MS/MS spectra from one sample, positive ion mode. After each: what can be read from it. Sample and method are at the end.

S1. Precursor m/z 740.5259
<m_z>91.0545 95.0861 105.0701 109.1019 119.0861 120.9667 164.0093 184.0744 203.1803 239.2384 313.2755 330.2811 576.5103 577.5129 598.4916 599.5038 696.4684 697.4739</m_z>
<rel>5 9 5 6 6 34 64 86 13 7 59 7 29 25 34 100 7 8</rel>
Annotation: The ion is C41H75NO8P+. Retention 1157 s.

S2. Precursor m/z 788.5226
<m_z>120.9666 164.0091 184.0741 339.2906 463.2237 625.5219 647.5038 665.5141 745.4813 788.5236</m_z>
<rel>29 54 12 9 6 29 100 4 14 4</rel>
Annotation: Tentative composition C43H76NNaO8P+. Confidence 0.84. Retention 1169 s.
Peaks: 164.0091 C2H8NNaO4P+; 339.2906 C21H39O3+; 463.2237 C23H37NaO6P+; 625.5219 C41H69O4+; 647.5038 C41H68NaO4+; 745.4813 C41H71NaO8P+ (loss of C2H5N); 788.5236 C43H76NNaO8P+ precursor

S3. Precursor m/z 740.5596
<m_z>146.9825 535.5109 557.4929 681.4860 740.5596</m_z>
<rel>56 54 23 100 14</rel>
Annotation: A weak lead: PC O-32:1, C40H80NO7P, [M+Na]+. Confidence 0.55. Retention 1196 s.
Peaks: 146.9825 C2H5NaO4P+; 535.5109 C35H67O3+; 557.4929 C35H66NaO3+; 681.4860 C37H71NaO7P+ (loss of C3H9N); 740.5596 C40H80NNaO7P+ precursor

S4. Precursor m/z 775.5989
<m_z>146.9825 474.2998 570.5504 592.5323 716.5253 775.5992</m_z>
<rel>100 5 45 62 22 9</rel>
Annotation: Tentative composition C42H84N2O8P+. Likely class: Glycerophospholipids. This scan alone may not settle the call. Confidence 0.81. Retention 1173 s.
Peaks: 474.2998 C24H45NO6P+; 570.5504 C38H70N2O+•; 592.5323 C37H70NO4+; 716.5253 C39H75NO8P+ (loss of C3H9N); 775.5992 C42H84N2O8P+ precursor

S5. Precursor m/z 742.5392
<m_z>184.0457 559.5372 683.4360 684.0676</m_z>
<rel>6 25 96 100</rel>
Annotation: Tentative composition C39H78NNaO8P+. This scan alone may not settle the call. Some main peaks are unassigned, so the spectrum may be mixed. Retention 1167 s.

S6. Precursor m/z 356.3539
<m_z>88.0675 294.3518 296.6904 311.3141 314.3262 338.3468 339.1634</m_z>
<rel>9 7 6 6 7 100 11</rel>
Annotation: Tentative composition C22H46NO2+. Retention 1166 s.

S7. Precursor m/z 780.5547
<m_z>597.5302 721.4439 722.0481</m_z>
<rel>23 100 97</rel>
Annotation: The ion is C42H80NNaO8P+. This scan alone may not settle the call. Some main peaks are unassigned, so the spectrum may be mixed. Retention 1157 s.

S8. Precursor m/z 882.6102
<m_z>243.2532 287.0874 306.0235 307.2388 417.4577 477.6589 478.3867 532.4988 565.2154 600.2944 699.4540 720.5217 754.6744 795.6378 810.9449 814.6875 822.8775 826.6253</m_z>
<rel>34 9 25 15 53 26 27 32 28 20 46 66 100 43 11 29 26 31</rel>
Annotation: Tentative composition C45H89NO13P+. Another ion of the same compound would help confirm this. Some main peaks are unassigned, so the spectrum may be mixed. Retention 1138 s.

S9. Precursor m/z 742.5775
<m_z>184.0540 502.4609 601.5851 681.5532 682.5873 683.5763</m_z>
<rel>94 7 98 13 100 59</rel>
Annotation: Tentative composition C42H81NO7P+. This scan alone may not settle the call. Retention 1215 s.

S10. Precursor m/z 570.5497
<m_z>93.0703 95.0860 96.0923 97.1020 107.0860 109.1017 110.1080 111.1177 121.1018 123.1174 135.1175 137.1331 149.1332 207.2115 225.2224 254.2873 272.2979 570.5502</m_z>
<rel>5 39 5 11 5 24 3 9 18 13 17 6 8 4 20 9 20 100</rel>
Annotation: Small ions: 149.1332 C11H17+, 137.1331 C10H17+, 135.1175 C10H15+, 123.1174 C9H15+, 121.1018 C9H13+, 111.1177 C8H15+, 109.1017 C8H13+, 107.0860 C8H11+, 97.1020 C7H13+, 95.0860 C7H11+, 93.0703 C7H9+. Retention 1199 s.

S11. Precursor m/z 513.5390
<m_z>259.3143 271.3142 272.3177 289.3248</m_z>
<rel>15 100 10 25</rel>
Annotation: Reads as inorganic or metal-containing ion. This scan alone may not settle the call. Confidence 0.78. Retention 1188 s.

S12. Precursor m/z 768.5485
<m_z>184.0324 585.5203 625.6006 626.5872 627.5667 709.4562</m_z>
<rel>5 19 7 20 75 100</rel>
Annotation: The ion is C43H77NO8P+. What was isolated is the M+2 isotope of that ion. Retention 1170 s.

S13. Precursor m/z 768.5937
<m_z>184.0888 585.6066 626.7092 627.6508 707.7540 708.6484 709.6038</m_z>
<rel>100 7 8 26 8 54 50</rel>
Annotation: Probably PC 36:2, C44H84NO8P, as [M+H-H2O]+. Retention 1206 s.

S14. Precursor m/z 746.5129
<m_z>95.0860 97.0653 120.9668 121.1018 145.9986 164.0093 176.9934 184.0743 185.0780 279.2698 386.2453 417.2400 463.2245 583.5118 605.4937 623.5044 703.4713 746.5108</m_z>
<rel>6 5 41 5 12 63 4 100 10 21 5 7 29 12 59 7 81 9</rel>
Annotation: Tentative composition C41H74NNaO7P+. This scan alone may not settle the call. Confidence 0.71. Retention 1217 s.
Peaks: 95.0860 C7H11+; 97.0653 C6H9O+; 121.1018 C9H13+; 145.9986 C2H6NNaO3P+; 164.0093 C2H8NNaO4P+; 176.9934 C3H7NaO5P+; 279.2698 C19H35O+; 386.2453 C18H38NNaO4P+; 417.2400 C19H39NaO6P+; 463.2245 C23H37NaO6P+; 583.5118 C39H67O3+; 703.4713 C39H69NaO7P+ (loss of C2H5N); 746.5108 C41H74NNaO7P+ precursor

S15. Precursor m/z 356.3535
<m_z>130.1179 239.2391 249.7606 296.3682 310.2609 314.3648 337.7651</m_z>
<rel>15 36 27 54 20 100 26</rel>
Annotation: The ion is C22H46NO2+. Some main peaks are unassigned, so the spectrum may be mixed. Retention 1144 s.

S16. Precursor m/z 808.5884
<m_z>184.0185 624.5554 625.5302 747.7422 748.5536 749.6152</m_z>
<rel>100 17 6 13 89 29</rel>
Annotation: Tentative composition C46H83NO8P+. Some main peaks are unassigned, so the spectrum may be mixed. Retention 1177 s.

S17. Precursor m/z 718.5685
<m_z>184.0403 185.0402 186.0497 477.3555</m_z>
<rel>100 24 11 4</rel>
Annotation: Tentative composition C40H79NO7P+. What was isolated is the M+2 isotope of that ion. Confidence 0.59. Retention 1181 s.

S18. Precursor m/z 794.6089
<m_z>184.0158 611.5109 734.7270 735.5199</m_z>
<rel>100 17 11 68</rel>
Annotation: A weak lead: PC 38:3, C46H86NO8P, [M+H-H2O]+. Confidence 0.67. Retention 1212 s.
Peaks: 184.0158 C7H7NO3P+; 611.5109 C43H65NO+•

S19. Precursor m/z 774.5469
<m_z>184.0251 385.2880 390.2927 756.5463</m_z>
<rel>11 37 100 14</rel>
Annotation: Tentative composition C45H77NO7P+. This scan alone may not settle the call. Confidence 0.80. Retention 1202 s.
Peaks: 385.2880 C22H42O3P+

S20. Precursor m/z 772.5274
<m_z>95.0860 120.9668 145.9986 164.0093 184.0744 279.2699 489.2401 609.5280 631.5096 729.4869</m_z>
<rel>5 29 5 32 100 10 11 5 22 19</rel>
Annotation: Tentative composition C43H76NNaO7P+. Confidence 0.76. Retention 1226 s.
Peaks: 95.0860 C7H11+; 145.9986 C2H6NNaO3P+; 164.0093 C2H8NNaO4P+; 279.2699 C19H35O+; 489.2401 C25H39NaO6P+; 609.5280 C41H69O3+; 729.4869 C41H71NaO7P+ (loss of C2H5N)

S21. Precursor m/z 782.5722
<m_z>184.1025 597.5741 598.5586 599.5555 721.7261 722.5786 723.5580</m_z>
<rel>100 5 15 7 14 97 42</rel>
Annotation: Likely formula C44H80NO8P ([M+H]+, ion C44H81NO8P+). This scan alone may not settle the call. Confidence 0.83. Retention 1139 s.
Peaks: 598.5586 C40H72NO2+; 599.5555 C37H76O3P+; 723.5580 C42H78NO6P+•

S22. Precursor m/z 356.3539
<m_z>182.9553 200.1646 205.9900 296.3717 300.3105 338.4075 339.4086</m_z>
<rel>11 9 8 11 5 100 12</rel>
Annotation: Tentative composition C22H46NO2+. Some main peaks are unassigned, so the spectrum may be mixed. Retention 1204 s.

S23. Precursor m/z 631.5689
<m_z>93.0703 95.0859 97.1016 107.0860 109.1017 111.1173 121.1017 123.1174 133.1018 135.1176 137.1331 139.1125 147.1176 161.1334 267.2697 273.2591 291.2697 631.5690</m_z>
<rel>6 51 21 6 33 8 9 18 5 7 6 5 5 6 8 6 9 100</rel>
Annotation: Likely formula C41H76O5 ([M+H-H2O]+, ion C41H75O4+). Likely class: Glycerolipids. Confidence 0.89. Retention 1163 s.
Peaks: 93.0703 C7H9+; 95.0859 C7H11+; 97.1016 C7H13+; 107.0860 C8H11+; 109.1017 C8H13+; 111.1173 C8H15+; 121.1017 C9H13+; 123.1174 C9H15+; 133.1018 C10H13+; 135.1176 C10H15+; 137.1331 C10H17+; 139.1125 C9H15O+; 147.1176 C11H15+; 161.1334 C12H17+; 267.2697 C18H35O+; 273.2591 C20H33+; 291.2697 C20H35O+; 631.5690 C41H75O4+ precursor

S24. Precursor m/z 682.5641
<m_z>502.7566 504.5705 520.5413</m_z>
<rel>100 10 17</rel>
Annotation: Reads as inorganic or metal-containing ion. This scan alone may not settle the call. Confidence 0.78. Retention 1153 s.

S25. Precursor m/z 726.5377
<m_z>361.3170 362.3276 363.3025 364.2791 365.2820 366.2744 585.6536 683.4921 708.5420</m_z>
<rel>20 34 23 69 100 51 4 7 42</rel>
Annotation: Tentative composition C41H75NO7P+. What was isolated is the M+2 isotope of that ion. Confidence 0.64. Retention 1219 s.

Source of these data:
Source: Homo sapiens
Acquired on: LTQ Orbitrap Velos
Sample metadata: treatment: viral protein orf10 plasmid; material: cells; time: 48 h; strain: HEK293T
Project: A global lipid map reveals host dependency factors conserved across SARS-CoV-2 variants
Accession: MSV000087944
